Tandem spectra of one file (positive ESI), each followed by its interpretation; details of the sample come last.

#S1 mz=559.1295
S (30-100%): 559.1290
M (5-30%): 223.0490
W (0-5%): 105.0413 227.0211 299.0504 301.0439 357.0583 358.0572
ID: Best ion formula, uncertain: C26H25ClN6NaO3S+. A better scan would help confirm this. Retention time: 4.9 min.
Candidates for C26H25ClN6O3S [M+Na]+, with the chance of each: N#CCCN(C1CCCC1)S(=O)(=O)c1ccc(Nc2ncc3c(n2)-c2ccc(Cl)cc2NC(=O)C3)cc1: 0.08; [C-]#[N+]CCN(C1CCCC1)S(=O)(=O)c1ccc(Nc2ncc3c(n2)-c2ccc(Cl)cc2NC(=O)C3)cc1: 0.03; none of these: 0.89

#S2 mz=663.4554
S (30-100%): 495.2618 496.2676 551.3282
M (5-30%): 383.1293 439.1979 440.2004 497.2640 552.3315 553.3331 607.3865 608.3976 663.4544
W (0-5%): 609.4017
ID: The ion is C42H64O4P+. A better scan would help confirm this. Retention time: 8.1 min.

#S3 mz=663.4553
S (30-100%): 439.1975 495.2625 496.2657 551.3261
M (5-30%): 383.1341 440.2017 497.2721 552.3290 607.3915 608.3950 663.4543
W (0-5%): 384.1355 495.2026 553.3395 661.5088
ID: The ion is C42H64O4P+. A better scan would help confirm this. Retention time: 8.0 min.

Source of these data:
Mass spectrometer: impact HD
Run type: blank
Dataset: Moorena bouillonii extracts
